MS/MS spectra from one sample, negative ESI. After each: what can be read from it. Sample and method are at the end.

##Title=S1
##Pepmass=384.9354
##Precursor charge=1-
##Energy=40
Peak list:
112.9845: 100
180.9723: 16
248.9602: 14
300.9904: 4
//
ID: Probably not a sample metabolite as such: salt cluster ion, C6O6F9Na2-. It comes off at 10.8 min.

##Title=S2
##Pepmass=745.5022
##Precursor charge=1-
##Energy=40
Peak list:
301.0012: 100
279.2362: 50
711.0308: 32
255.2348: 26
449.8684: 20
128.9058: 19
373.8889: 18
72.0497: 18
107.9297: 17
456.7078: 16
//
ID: C40H74O10P-; most likely C40H75O10P as [M-H]-. No structure assigned. Much of the strong signal is not assigned to this ion. It comes off at 10.8 min.

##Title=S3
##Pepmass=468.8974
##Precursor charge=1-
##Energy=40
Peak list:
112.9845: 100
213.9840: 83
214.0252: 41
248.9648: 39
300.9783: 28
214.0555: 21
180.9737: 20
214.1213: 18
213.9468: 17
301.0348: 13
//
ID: Likely inorganic or metal-containing ion. This scan alone may not settle the call. It comes off at 10.8 min.

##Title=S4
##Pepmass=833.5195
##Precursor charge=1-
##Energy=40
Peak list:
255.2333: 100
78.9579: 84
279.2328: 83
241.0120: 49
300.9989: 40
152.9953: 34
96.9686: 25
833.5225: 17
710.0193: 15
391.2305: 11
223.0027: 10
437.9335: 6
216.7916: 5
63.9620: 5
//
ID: The ion is C43H78O13P-. This scan alone may not settle the call. It comes off at 10.8 min.

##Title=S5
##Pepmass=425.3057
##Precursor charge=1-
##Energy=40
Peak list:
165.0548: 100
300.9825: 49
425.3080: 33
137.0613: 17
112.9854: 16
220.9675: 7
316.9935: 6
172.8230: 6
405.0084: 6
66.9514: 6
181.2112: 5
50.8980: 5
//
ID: C28H41O3-; most likely C28H42O3 as [M-H]-. No structure assigned. Class: Prenol lipids. This scan alone may not settle the call. It comes off at 10.8 min.
Possible structures for C28H42O3 [M-H]- (probability): 8% CC(C)=CCCC(C)=CCCC(C)=CCCC1(C)CCc2c(C)c(C)c(O)c(O)c2O1; 6% CC(C)=CCCC(C)=CCCC(C)=CCCC1(C)CCc2c(CO)c(O)cc(C)c2O1; 5% CC(C)=CCCC(C)=CCCC(C)=CCCC1(C)CCc2cc(O)c(CO)c(C)c2O1; 4% CC(C)=CCCC(C)=CCCC(C)=CCCC1(C)CC(O)c2cc(O)c(C)c(C)c2O1; 77% none of these

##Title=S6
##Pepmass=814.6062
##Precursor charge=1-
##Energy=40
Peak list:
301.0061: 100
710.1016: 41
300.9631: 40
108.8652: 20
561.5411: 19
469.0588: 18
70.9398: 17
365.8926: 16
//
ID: Ion formula probably C45H84NO11-. Another ion of the same compound would help confirm this. Much of the strong signal is not assigned to this ion. It comes off at 10.8 min.

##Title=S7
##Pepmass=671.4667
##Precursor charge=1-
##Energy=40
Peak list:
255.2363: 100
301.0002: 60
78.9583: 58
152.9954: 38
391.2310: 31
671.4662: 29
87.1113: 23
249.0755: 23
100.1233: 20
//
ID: Peaks explained: 152.9954 C3H6O5P-, 78.9583 O3P-. The ion is C37H68O8P-. It comes off at 10.8 min.

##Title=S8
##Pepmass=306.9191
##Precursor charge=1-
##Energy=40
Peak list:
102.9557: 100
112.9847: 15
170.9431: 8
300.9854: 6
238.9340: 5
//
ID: Likely inorganic or metal-containing ion. It comes off at 10.8 min.

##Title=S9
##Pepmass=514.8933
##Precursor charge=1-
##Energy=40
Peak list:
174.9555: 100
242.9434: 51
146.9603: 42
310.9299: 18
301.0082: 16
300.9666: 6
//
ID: Likely inorganic or metal-containing ion. This scan alone may not settle the call. It comes off at 10.8 min.

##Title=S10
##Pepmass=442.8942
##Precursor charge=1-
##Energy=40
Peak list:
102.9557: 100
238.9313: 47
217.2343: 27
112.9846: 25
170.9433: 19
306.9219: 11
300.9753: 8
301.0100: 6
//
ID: Likely inorganic or metal-containing ion. It comes off at 10.8 min.

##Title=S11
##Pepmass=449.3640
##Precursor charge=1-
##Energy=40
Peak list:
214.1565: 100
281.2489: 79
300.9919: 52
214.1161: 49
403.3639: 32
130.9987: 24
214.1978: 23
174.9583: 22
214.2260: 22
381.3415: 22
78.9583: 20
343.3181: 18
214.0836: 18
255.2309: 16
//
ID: Peaks explained: 343.3181 C21H43O3-, 255.2309 C16H31O2-. Ion formula probably C28H49O4-. The spectrum may be mixed. It comes off at 10.8 min.

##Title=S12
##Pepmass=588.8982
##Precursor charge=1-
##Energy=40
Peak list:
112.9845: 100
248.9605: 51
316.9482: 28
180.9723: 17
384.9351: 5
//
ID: Likely inorganic or metal-containing ion. It comes off at 10.8 min.

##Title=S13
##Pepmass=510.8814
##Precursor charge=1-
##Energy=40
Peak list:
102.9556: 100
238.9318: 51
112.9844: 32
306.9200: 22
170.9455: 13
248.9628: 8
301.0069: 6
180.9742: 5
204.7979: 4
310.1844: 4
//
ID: Likely inorganic or metal-containing ion. It comes off at 10.8 min.

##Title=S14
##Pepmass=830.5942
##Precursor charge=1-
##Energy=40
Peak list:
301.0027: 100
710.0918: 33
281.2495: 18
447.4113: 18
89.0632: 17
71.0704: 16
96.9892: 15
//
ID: Ion formula probably C45H85NO10P-. This scan alone may not settle the call. It comes off at 10.8 min.

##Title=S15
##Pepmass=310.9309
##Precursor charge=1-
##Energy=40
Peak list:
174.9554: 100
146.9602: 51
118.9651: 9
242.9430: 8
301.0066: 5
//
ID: Likely inorganic or metal-containing ion. It comes off at 10.8 min.

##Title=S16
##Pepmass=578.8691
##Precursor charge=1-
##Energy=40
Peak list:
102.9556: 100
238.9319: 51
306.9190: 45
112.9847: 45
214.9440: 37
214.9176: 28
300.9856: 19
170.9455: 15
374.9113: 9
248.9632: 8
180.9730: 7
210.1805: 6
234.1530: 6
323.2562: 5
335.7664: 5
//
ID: Likely inorganic or metal-containing ion. It comes off at 10.8 min.

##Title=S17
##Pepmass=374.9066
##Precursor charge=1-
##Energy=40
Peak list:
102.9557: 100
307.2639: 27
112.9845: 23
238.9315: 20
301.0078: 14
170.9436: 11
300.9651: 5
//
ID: Probably not a sample metabolite as such: salt cluster ion, C5H5O10ClNa5-. It comes off at 10.8 min.

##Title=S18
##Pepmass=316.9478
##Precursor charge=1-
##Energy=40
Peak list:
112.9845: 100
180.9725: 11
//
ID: Probably not a sample metabolite as such: salt cluster ion, C5HO6F6Na2-. It comes off at 10.8 min.

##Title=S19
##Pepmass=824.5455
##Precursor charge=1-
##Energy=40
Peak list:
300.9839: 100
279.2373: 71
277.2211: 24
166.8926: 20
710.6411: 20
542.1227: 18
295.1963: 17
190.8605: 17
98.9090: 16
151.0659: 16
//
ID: Ion formula probably C45H79NO10P-. Much of the strong signal is not assigned to this ion. It comes off at 10.9 min.

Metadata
Organism: Triticum aestivum
MS platform: Thermo Q Exactive HF-X Orbitrap
Study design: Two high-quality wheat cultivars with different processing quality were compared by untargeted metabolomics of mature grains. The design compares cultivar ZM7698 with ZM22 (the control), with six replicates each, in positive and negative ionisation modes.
Strain: Zhengmai 7698
Material: grain
Extract: 80% methanol
Method: negative polarity, C18
This injection: cultivar: ZM7698
Project: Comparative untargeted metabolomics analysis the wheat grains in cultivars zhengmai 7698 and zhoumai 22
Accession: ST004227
